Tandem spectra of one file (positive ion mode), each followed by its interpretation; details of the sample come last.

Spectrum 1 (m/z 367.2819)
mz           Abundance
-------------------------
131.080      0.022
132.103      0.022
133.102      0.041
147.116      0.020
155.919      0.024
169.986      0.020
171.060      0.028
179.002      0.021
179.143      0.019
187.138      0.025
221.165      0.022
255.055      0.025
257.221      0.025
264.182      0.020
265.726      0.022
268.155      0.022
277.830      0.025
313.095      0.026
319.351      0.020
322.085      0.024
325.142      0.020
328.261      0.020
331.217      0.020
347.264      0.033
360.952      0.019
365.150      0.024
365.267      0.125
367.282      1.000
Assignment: Low-mass fragments fit 133.102 C10H13+, 132.103 C6H14NO2+, 131.080 C5H11N2O2+. Eluted at 9.6 min.

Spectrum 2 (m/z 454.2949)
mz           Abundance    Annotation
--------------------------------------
90.962       0.063
115.052      0.073
119.098      0.066
131.047      0.064
142.031      0.071        C6H8NOS+
155.013      0.068
161.130      0.099
164.105      0.061        C8H15NNaO+
172.038      0.156
221.991      0.072
239.135      0.092        C13H21NOS+•
242.147      0.061
246.091      0.065
257.143      0.064
266.149      0.066
305.269      0.065        C17H37O4+ (C6H8NNaS lost)
319.219      0.109
320.229      0.101
323.254      0.089        C18H36NaO3+ (C5H9NOS lost)
328.102      0.064
331.141      0.062
337.198      0.121
351.155      0.062
352.211      0.063
353.198      0.146
372.174      0.068
408.196      0.064
454.293      1.000        precursor
Assignment: Ion C23H45NNaO4S+, likely [M+Na]+ of C23H45NO4S; structure open. This ion alone may not settle the call. Estimated probability 0.72. Eluted at 10.0 min.

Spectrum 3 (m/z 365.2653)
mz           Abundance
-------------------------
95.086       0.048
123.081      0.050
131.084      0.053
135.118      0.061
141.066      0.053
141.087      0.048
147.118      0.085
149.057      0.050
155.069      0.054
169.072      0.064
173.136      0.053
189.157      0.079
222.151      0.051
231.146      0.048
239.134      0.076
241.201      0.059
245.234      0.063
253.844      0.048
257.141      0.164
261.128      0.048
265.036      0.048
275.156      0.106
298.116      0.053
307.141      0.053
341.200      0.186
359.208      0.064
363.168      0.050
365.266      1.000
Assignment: Low-mass fragments fit 135.118 C10H15+, 95.086 C7H11+. Eluted at 10.0 min.

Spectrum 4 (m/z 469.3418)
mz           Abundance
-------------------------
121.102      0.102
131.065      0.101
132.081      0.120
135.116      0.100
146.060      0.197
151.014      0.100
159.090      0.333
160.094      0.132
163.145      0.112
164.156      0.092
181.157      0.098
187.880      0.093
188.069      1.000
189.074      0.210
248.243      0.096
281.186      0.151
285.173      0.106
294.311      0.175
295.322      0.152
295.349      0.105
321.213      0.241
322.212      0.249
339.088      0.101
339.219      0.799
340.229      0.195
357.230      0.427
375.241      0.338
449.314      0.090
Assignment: Composition C29H45N2O3+; not identified further. Eluted at 10.3 min.

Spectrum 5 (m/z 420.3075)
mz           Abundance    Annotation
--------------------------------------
83.886       0.022
102.056      0.021
118.086      0.043        C5H12NO2+
121.066      0.035
133.103      0.022
140.069      0.065        C5H11NNaO2+
165.090      0.033        C10H13O2+
166.092      0.036
178.093      0.026
179.111      0.031
205.122      0.025        C13H17O2+
207.218      0.025
247.248      0.024
250.014      0.023
270.935      0.021
302.245      0.079        C18H33NNaO+ (C5H10O3 lost)
303.232      0.038        C20H31O2+ (C3H12NNaO2 lost)
320.249      0.033
321.240      0.525
322.242      0.105
323.254      0.149        C18H36NaO3+ (C5H7NO lost)
324.255      0.062
339.216      0.037
344.255      0.030
357.229      0.057
375.242      0.027
402.309      0.021
420.308      1.000        precursor
Assignment: Ion formula probably C23H43NNaO4+. Estimated probability 0.54. Eluted at 10.4 min.

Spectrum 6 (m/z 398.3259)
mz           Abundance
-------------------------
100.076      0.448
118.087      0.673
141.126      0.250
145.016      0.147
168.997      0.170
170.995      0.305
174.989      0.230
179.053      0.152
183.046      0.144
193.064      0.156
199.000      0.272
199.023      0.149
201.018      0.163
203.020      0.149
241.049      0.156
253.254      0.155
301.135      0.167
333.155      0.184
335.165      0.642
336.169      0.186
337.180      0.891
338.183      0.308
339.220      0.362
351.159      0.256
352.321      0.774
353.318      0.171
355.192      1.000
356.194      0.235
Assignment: Ion formula probably C23H44NO4+. Much of the strong signal is not assigned to this ion. Eluted at 10.4 min.

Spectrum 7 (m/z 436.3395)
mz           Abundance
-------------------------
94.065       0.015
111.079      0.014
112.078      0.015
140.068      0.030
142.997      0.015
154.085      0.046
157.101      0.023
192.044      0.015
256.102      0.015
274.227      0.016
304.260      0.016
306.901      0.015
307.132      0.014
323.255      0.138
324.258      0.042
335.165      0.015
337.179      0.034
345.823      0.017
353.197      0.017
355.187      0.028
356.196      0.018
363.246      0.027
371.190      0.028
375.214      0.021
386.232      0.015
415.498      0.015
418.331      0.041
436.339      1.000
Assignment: Low-mass fragments fit 157.101 C12H13+, 142.997 C5H3O5+, 94.065 C6H8N+. Eluted at 10.4 min.

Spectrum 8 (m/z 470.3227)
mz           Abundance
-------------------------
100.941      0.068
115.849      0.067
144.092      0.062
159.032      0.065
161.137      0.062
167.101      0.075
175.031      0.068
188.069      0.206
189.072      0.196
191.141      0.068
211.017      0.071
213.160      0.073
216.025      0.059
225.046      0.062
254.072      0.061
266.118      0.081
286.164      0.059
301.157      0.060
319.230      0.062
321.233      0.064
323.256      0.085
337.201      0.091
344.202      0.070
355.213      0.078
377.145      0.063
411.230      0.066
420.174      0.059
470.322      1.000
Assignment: Ion formula probably C27H45NNaO4+. A better scan would help confirm this. Eluted at 10.5 min.

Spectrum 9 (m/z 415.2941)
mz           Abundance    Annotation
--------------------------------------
67.083       0.032
118.068      0.083
121.100      0.035
128.982      0.033
132.083      0.072
133.089      0.039
142.066      0.045
144.079      0.101        C8H11NNa+
146.059      0.319        C9H8NO+
149.132      0.032
159.089      0.466        C8H12N2Na+
160.093      0.062
169.101      0.034
170.059      0.048        C11H8NO+
172.076      0.034
187.092      0.033
188.070      1.000        C11H10NO2+
189.074      0.166
199.043      0.040
203.042      0.031
205.094      0.121        C9H14N2NaO2+
243.069      0.035
294.237      0.038
331.210      0.034
332.173      0.031
334.172      0.034
338.207      0.039
370.148      0.031
Assignment: Ion formula probably C23H40N2NaO3+. This ion alone may not settle the call. Estimated probability 0.62. Eluted at 10.9 min.

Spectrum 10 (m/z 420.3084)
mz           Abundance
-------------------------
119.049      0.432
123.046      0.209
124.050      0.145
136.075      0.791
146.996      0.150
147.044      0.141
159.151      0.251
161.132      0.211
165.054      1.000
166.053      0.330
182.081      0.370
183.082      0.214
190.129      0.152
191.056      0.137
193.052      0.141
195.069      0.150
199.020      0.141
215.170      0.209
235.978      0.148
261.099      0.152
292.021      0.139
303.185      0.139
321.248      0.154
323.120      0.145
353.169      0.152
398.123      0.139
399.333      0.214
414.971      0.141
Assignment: Likely Tyr-C16:0, CCCCCCCCCCCCCCCC(=O)NC(Cc1ccc(O)cc1)C(=O)O or a close isomer (C25H41NO4, [M+H]+). Eluted at 11.0 min.

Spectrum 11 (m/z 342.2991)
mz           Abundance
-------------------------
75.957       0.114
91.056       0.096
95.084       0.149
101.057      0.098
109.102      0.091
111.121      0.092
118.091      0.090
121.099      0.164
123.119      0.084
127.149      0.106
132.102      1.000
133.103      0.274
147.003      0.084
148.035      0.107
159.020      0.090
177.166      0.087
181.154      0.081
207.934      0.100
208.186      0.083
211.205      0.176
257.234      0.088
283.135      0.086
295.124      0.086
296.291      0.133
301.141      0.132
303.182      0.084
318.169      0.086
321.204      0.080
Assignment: Composition C20H40NO3+; not identified further. A better scan would help confirm this. Eluted at 11.2 min.

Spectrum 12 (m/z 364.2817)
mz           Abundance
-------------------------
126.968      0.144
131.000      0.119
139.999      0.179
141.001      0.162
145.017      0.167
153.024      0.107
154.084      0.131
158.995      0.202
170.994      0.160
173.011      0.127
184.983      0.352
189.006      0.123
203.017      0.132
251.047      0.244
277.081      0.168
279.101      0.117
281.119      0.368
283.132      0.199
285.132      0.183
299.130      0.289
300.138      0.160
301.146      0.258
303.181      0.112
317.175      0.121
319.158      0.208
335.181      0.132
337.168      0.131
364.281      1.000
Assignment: Composition C20H39NNaO3+; not identified further. This ion alone may not settle the call. Much of the strong signal is not assigned to this ion. Eluted at 11.2 min.

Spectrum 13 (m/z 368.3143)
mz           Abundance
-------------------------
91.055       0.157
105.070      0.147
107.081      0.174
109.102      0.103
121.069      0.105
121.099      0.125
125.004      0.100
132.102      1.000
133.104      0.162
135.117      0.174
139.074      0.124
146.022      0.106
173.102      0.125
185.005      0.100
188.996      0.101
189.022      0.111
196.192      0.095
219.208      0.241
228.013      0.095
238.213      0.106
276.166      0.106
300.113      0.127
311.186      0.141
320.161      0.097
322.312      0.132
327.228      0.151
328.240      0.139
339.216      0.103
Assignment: Ion formula probably C22H42NO3+. Much of the strong signal is not assigned to this ion. Eluted at 11.5 min.

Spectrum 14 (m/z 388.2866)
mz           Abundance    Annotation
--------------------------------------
85.075       0.101
101.059      0.096        C5H9O2+
104.053      0.579        C4H10NS+
105.058      0.108
118.976      0.108
119.083      0.106
120.082      0.249        C8H10N+
131.047      0.096
132.151      0.104
133.031      1.000        C5H9O2S+
133.103      0.181
134.035      0.203
135.028      0.210
135.117      0.124        C10H15+
149.025      0.095
150.058      0.979        C5H12NO2S+
151.058      0.155        C9H11S+
152.051      0.147
172.953      0.098
211.001      0.114
261.868      0.111
264.266      0.184
268.862      0.093
294.279      0.137        C19H36NO+ (C2H6O2S lost)
308.117      0.109
327.226      0.127
340.282      0.462        C20H38NO3+ (CH4S lost)
343.198      0.106
Assignment: Likely Met-C16:0, CCCCCCCCCCCCCCCC(=O)NC(CCSC)C(=O)O or a close isomer (C21H41NO3S, [M+H]+). Class: Carboxylic acids and derivatives. Estimated probability 0.78. Eluted at 11.8 min.
Candidates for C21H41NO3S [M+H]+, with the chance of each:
  0.78 Met-C16:0, CCCCCCCCCCCCCCCC(=O)NC(CCSC)C(=O)O
  0.22 not listed

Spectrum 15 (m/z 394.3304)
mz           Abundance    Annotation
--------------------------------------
92.059       0.079
95.085       0.192        C7H11+
107.963      0.076
109.107      0.129
120.092      0.081
123.116      0.070        C9H15+
132.102      1.000        C6H14NO2+
133.102      0.161
147.122      0.086
149.028      0.114
155.010      0.086
173.133      0.072        C13H17+
175.082      0.094
175.111      0.072        C12H15O+
175.150      0.086
185.011      0.102
185.977      0.068
197.084      0.075
213.035      0.073
234.071      0.070
245.227      0.115        C18H29+ (C6H15NO3 lost)
263.233      0.106
271.096      0.080
289.168      0.074
316.159      0.080
319.191      0.091
337.194      0.111
348.323      0.149
Assignment: A weak lead: FA 18:2 amide of leucine, C24H43NO3, [M+H]+. Estimated probability 0.58. Eluted at 11.8 min.

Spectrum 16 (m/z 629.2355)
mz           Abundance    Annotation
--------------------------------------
95.095       0.136
109.100      0.291
122.108      0.146
161.135      0.134
163.132      0.143        C8H19O3+
198.129      0.196
201.944      0.177
209.045      0.143
215.771      0.160
255.179      0.177
259.243      0.177
265.198      0.172
283.126      0.141        C11H20N2NaO5+
299.109      0.134
299.133      0.262
302.159      0.181
331.101      1.000
332.103      0.301
333.115      0.296
343.106      0.234
344.110      0.303
357.283      0.150
426.177      0.134        C24H25N3NaO3+
460.268      0.136
462.206      0.131
591.204      0.146
627.567      0.181
629.229      0.186        precursor
Assignment: Ion formula probably C35H34N4NaO6+. This ion alone may not settle the call. Estimated probability 0.58. Eluted at 13.1 min.

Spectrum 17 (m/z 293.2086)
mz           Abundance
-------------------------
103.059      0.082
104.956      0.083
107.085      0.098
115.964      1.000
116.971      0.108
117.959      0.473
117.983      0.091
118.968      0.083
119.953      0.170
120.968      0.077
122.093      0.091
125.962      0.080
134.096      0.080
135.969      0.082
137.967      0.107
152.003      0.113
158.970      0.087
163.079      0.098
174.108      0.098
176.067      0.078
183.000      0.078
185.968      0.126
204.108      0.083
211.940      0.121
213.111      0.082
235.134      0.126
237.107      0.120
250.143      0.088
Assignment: Low-mass fragments fit 107.085 C8H11+. Eluted at 14.4 min.

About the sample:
The study covers: Homo sapiens, Rattus norvegicus
MS platform: maXis
Preparation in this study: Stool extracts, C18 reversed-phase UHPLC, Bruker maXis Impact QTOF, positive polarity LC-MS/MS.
Material: stool
Method: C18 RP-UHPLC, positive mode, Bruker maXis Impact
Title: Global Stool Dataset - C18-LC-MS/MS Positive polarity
Keywords: Stool
